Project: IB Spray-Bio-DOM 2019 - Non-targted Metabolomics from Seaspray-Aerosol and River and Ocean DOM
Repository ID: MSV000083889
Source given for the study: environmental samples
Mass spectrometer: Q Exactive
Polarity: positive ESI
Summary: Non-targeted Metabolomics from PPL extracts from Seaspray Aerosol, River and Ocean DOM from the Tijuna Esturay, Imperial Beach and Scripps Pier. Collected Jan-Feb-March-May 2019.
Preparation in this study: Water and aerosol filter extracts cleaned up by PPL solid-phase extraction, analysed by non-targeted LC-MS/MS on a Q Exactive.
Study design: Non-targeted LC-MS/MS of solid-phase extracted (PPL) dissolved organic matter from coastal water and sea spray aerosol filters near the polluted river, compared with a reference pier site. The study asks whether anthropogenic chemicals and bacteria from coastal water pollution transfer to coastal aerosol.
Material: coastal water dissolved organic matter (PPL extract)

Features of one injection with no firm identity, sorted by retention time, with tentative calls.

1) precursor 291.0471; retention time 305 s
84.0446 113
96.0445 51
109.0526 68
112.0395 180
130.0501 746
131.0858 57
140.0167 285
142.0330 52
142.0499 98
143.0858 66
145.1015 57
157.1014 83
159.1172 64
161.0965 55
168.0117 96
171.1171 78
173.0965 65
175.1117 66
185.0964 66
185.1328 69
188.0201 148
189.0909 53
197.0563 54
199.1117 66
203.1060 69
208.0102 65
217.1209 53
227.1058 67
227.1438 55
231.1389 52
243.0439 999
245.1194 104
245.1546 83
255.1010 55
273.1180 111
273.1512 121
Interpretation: Tentative composition C10H15N2O4S2+. A better scan would help confirm this.
Peak formulas, by exact mass: 84.0446: C4H6NO+ | 96.0445: C5H6NO+ | 112.0395: C5H6NO2+ | 130.0501: C5H8NO3+ | 131.0858: C10H11+ | 140.0167: C6H6NOS+ | 142.0330: C6H8NOS+ | 142.0499: C6H8NO3+ | 168.0117: C7H6NO2S+ | 188.0201: C7H10NOS2+ | 197.0563: C8H9N2O4+ (loss of C2H6S2) | 208.0102: C6H10NO3S2+ (loss of C4H5NO) | 243.0439: C9H11N2O4S+ (loss of CH4S)

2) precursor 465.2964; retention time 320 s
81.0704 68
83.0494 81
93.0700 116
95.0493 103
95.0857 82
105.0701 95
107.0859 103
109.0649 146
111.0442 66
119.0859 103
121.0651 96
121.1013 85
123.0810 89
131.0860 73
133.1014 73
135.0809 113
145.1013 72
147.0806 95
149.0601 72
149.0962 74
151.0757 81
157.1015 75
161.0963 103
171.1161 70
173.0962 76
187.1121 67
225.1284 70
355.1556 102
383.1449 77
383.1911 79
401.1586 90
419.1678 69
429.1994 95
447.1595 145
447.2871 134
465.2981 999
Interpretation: Tentative composition C25H41N2O6+.
Peak formulas, by exact mass: 81.0704: C6H9+ | 83.0494: C5H7O+ | 93.0700: C7H9+ | 95.0493: C6H7O+ | 95.0857: C7H11+ | 105.0701: C8H9+ | 107.0859: C8H11+ | 109.0649: C7H9O+ | 111.0442: C6H7O2+ | 119.0859: C9H11+ | 121.0651: C8H9O+ | 121.1013: C9H13+ | 123.0810: C8H11O+ | 131.0860: C10H11+ | 133.1014: C10H13+ | 135.0809: C9H11O+ | 145.1013: C11H13+ | 147.0806: C10H11O+ | 149.0601: C9H9O2+ | 149.0962: C10H13O+ | 151.0757: C9H11O2+ | 157.1015: C12H13+ | 161.0963: C11H13O+ | 171.1161: C13H15+ | 173.0962: C12H13O+ | 187.1121: C13H15O+ | 225.1284: C16H17O+ | 447.2871: C25H39N2O5+ (loss of H2O) | 465.2981: C25H41N2O6+ precursor

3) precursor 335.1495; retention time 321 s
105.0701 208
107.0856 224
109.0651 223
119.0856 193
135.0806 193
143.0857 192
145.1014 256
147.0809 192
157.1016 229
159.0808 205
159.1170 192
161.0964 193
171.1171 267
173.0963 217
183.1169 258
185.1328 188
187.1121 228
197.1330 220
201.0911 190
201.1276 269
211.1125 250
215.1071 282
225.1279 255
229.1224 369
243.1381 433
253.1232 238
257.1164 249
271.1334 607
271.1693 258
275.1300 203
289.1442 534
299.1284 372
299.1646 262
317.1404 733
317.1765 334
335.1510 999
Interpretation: Likely formula C18H22O6 ([M+H]+, ion C18H23O6+).
Peak formulas, by exact mass: 105.0701: C8H9+ | 107.0856: C8H11+ | 109.0651: C7H9O+ | 119.0856: C9H11+ | 135.0806: C9H11O+ | 143.0857: C11H11+ | 145.1014: C11H13+ | 147.0809: C10H11O+ | 157.1016: C12H13+ | 159.0808: C11H11O+ | 159.1170: C12H15+ | 161.0964: C11H13O+ | 171.1171: C13H15+ | 173.0963: C12H13O+ | 183.1169: C14H15+ | 185.1328: C14H17+ | 187.1121: C13H15O+ | 197.1330: C15H17+ | 201.0911: C13H13O2+ | 201.1276: C14H17O+ | 211.1125: C15H15O+ | 215.1071: C14H15O2+ | 225.1279: C16H17O+ | 229.1224: C15H17O2+ | 243.1381: C16H19O2+ (loss of C2H4O4) | 253.1232: C17H17O2+ (loss of CH6O4) | 271.1334: C17H19O3+ (loss of CH2O2 + H2O) | 289.1442: C17H21O4+ (loss of CH2O2) | 299.1284: C18H19O4+ (loss of 2 H2O) | 335.1510: C18H23O6+ precursor

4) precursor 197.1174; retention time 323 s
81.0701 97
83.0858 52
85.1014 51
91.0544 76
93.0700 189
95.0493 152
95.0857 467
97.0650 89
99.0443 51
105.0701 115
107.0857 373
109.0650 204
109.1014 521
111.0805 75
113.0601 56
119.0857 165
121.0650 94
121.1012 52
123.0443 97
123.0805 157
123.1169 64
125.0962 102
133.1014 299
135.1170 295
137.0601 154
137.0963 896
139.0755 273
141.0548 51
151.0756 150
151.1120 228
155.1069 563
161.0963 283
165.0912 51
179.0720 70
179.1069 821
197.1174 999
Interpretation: [M+H]+ of C11H16O3; best candidate, uncertain: Loliolide, CC1(C)CC(O)CC2(C)OC(=O)C=C12.
Peak formulas, by exact mass: 81.0701: C6H9+ | 83.0858: C6H11+ | 85.1014: C6H13+ | 91.0544: C7H7+ | 93.0700: C7H9+ | 95.0493: C6H7O+ | 95.0857: C7H11+ | 97.0650: C6H9O+ | 99.0443: C5H7O2+ (loss of C6H10O) | 105.0701: C8H9+ (loss of C3H8O3) | 107.0857: C8H11+ (loss of C3H6O3) | 109.0650: C7H9O+ (loss of C4H8O2) | 109.1014: C8H13+ (loss of C3H4O3) | 111.0805: C7H11O+ (loss of C4H6O2) | 113.0601: C6H9O2+ (loss of C5H8O) | 119.0857: C9H11+ (loss of C2H6O3) | 121.0650: C8H9O+ (loss of C3H8O2) | 121.1012: C9H13+ (loss of C2H4O3) | 123.0443: C7H7O2+ (loss of C4H10O) | 123.0805: C8H11O+ (loss of C3H6O2) | 123.1169: C9H15+ (loss of C2H2O3) | 125.0962: C8H13O+ (loss of C3H4O2) | 133.1014: C10H13+ (loss of CH2O2 + H2O) | 135.1170: C10H15+ (loss of CH2O3) | 137.0601: C8H9O2+ (loss of C3H8O) | 137.0963: C9H13O+ (loss of C2H4O2) | 139.0755: C8H11O2+ (loss of C3H6O) | 141.0548: C7H9O3+ (loss of C4H8) | 151.0756: C9H11O2+ (loss of C2H6O) | 151.1120: C10H15O+ (loss of CH2O2) | 155.1069: C9H15O2+ (loss of C2H2O) | 161.0963: C11H13O+ (loss of 2 H2O) | 165.0912: C10H13O2+ (loss of CH4O) | 179.1069: C11H15O2+ (loss of H2O) | 197.1174: C11H17O3+ precursor
Structure candidates for C11H16O3 [M+H]+, most likely first: Loliolide, CC1(C)CC(O)CC2(C)OC(=O)C=C12 0.54 | 2-acetyl-4,4,6-trimethylcyclohexane-1,3-dione, CC(=O)C1C(=O)C(C)CC(C)(C)C1=O 0.03 | not listed 0.43

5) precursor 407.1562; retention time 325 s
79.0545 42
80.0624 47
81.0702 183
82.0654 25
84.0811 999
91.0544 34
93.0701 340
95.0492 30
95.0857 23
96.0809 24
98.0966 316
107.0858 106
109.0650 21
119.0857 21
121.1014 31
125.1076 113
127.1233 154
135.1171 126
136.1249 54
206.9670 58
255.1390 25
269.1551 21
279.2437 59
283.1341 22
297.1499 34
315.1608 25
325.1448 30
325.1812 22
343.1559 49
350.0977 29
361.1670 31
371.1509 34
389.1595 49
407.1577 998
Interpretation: Fragments with one fitting formula: 135.1171 C10H15+, 127.1233 C7H15N2+, 125.1076 C7H13N2+, 107.0858 C8H11+, 98.0966 C6H12N+, 93.0701 C7H9+, 84.0811 C5H10N+, 81.0702 C6H9+. Ranked ion formulas (unconfirmed): C18H23N4O7+, score 0.28.

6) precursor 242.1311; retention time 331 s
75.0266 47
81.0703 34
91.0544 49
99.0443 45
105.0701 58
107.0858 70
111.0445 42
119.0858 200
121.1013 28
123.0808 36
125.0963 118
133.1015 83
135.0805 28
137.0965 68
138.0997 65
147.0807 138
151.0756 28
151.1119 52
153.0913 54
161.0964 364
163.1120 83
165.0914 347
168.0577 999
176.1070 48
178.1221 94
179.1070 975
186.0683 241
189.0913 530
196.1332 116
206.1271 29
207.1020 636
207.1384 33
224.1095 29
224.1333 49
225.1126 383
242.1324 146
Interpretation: [M+H]+ of C13H20ClNO; probably threo-Dihydrobupropion, CC(NC(C)(C)C)C(O)c1cccc(Cl)c1 or a near isomer.
Peak formulas, by exact mass: 91.0544: C7H7+ | 105.0701: C8H9+ | 107.0858: C8H11+ | 119.0858: C9H11+ | 125.0963: C8H13O+ | 133.1015: C10H13+ | 137.0965: C9H13O+ | 151.1119: C10H15O+ (loss of C3H6ClN) | 163.1120: C11H15O+ (loss of C2H6ClN) | 168.0577: C9H11ClN+ (loss of C4H10O) | 178.1221: C11H16NO+ (loss of C2H5Cl) | 186.0683: C9H13ClNO+ (loss of C4H8) | 242.1324: C13H21ClNO+ precursor
Structure candidates for C13H20ClNO [M+H]+, most likely first: threo-Dihydrobupropion, CC(NC(C)(C)C)C(O)c1cccc(Cl)c1 0.47 | 2-(tert-butylamino)-1-(4-chlorophenyl)propan-1-ol, CC(NC(C)(C)C)C(O)c1ccc(Cl)cc1 0.05 | not listed 0.48

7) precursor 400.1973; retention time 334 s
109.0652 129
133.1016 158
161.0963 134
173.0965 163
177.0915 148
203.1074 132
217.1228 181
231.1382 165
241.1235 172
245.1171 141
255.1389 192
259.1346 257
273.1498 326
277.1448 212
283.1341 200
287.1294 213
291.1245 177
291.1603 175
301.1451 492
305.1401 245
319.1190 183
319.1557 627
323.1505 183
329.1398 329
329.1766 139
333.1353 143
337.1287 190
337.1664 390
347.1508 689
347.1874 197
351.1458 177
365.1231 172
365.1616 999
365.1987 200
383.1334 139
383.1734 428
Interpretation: Likely formula C19H26O8 ([M+NH4]+, ion C19H30NO8+).

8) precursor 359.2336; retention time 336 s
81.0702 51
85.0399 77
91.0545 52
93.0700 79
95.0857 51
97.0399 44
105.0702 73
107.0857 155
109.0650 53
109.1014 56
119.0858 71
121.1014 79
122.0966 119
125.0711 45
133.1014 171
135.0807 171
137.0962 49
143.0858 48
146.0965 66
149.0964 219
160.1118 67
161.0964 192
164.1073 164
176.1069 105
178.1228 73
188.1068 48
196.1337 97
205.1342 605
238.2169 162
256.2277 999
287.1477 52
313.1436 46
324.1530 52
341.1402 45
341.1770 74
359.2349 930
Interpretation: Likely formula C21H30N2O3 ([M+H]+, ion C21H31N2O3+). A better scan would help confirm this.
Peak formulas, by exact mass: 81.0702: C6H9+ | 85.0399: C3H5N2O+ | 91.0545: C7H7+ | 93.0700: C7H9+ | 95.0857: C7H11+ | 97.0399: C4H5N2O+ | 105.0702: C8H9+ | 107.0857: C8H11+ | 109.0650: C7H9O+ | 109.1014: C8H13+ | 119.0858: C9H11+ | 121.1014: C9H13+ | 122.0966: C8H12N+ | 125.0711: C6H9N2O+ | 133.1014: C10H13+ | 135.0807: C9H11O+ | 137.0962: C9H13O+ | 143.0858: C11H11+ | 146.0965: C10H12N+ | 149.0964: C10H13O+ | 160.1118: C11H14N+ | 161.0964: C11H13O+ | 164.1073: C10H14NO+ | 176.1069: C11H14NO+ | 178.1228: C11H16NO+ | 188.1068: C12H14NO+ | 196.1337: C11H18NO2+ | 205.1342: C12H17N2O+ | 238.2169: C15H28NO+ | 359.2349: C21H31N2O3+ precursor

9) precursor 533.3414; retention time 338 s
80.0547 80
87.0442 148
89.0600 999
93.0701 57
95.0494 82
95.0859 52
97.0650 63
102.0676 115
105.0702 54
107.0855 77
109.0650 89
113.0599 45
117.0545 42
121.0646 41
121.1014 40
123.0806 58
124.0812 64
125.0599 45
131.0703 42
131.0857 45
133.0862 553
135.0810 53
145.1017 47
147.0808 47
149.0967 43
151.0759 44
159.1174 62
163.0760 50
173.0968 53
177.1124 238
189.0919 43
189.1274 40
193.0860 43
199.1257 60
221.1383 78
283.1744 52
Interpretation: Fragments with one fitting formula: 159.1174 C12H15+, 135.0810 C9H11O+, 133.0862 C6H13O3+, 123.0806 C8H11O+, 109.0650 C7H9O+, 107.0855 C8H11+, 105.0702 C8H9+, 97.0650 C6H9O+, 95.0859 C7H11+, 95.0494 C6H7O+, 93.0701 C7H9+, 89.0600 C4H9O2+, 87.0442 C4H7O2+.

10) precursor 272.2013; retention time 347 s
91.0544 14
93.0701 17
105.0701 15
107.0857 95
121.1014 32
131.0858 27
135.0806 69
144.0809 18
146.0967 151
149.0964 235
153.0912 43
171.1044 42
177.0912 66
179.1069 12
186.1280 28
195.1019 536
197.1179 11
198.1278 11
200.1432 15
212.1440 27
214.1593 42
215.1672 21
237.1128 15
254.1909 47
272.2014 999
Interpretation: Likely formula C18H25NO ([M+H]+, ion C18H26NO+).

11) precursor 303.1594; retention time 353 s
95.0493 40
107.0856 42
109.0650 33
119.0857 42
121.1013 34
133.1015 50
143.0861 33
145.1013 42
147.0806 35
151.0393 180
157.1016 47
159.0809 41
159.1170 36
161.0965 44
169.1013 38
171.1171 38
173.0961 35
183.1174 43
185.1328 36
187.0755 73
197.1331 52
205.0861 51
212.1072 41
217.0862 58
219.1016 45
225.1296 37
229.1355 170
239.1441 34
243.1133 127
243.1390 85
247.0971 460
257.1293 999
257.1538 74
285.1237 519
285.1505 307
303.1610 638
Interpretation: The ion is C18H23O4+.

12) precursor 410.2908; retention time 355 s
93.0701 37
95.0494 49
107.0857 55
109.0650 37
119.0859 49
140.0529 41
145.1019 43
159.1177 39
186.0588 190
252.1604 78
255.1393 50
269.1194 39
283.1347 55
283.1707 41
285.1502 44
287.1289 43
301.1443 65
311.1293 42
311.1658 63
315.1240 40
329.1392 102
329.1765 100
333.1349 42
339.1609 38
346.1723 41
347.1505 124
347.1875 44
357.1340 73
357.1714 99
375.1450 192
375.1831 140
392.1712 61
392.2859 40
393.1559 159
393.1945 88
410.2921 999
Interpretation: Fragments with one fitting formula: 145.1019 C11H13+, 119.0859 C9H11+, 109.0650 C7H9O+, 107.0857 C8H11+, 95.0494 C6H7O+, 93.0701 C7H9+.

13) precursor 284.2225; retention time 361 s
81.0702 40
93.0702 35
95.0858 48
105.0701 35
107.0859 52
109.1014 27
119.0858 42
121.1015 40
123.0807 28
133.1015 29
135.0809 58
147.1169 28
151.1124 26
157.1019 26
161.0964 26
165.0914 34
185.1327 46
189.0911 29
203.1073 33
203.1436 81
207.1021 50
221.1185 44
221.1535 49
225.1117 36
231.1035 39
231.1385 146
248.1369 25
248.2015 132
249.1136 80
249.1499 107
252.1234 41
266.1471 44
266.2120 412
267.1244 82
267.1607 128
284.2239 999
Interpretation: Likely formula C16H29NO3 ([M+H]+, ion C16H30NO3+).
Peak formulas, by exact mass: 81.0702: C6H9+ | 93.0702: C7H9+ | 95.0858: C7H11+ | 105.0701: C8H9+ | 107.0859: C8H11+ | 109.1014: C8H13+ | 119.0858: C9H11+ | 121.1015: C9H13+ | 123.0807: C8H11O+ | 133.1015: C10H13+ | 135.0809: C9H11O+ | 147.1169: C11H15+ | 151.1124: C10H15O+ | 185.1327: C14H17+ (loss of C2H13NO3) | 203.1436: C14H19O+ (loss of C2H11NO2) | 221.1535: C14H21O2+ (loss of C2H9NO) | 248.2015: C16H26NO+ (loss of 2 H2O) | 266.2120: C16H28NO2+ (loss of H2O) | 284.2239: C16H30NO3+ precursor

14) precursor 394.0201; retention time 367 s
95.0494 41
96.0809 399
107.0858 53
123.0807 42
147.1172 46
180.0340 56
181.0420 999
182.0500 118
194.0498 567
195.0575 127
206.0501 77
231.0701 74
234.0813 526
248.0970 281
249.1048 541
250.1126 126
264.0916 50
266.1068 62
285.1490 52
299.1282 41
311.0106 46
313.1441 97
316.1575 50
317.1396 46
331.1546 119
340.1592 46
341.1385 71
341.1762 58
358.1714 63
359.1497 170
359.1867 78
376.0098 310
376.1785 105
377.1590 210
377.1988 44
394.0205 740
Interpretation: Losses from the precursor: H2O to 376.0098. Ranked ion formulas (unconfirmed): C18H18BrClNO2+, score 0.64. Top candidate: [M+H]+ of C18H17BrClNO2. Assuming C18H18BrClNO2+: fragments: 376.0098 C18H16BrClNO+, 249.1048 C15H18ClO+, 195.0575 C11H12ClO+, 181.0420 C10H10ClO+, 147.1172 C11H15+, 123.0807 C8H11O+, 107.0858 C8H11+, 96.0809 C6H10N+, 95.0494 C6H7O+.

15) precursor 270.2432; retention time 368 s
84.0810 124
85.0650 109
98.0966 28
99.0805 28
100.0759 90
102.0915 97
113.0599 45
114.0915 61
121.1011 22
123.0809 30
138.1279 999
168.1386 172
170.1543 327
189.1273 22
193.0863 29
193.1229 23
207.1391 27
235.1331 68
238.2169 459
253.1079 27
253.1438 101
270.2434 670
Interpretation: Likely formula C16H31NO2 ([M+H]+, ion C16H32NO2+).
Peak formulas, by exact mass: 84.0810: C5H10N+ | 85.0650: C5H9O+ | 100.0759: C5H10NO+ | 102.0915: C5H12NO+ | 113.0599: C6H9O2+ | 114.0915: C6H12NO+ | 138.1279: C9H16N+ | 168.1386: C10H18NO+ | 170.1543: C10H20NO+ | 238.2169: C15H28NO+ (loss of CH4O) | 270.2434: C16H32NO2+ precursor
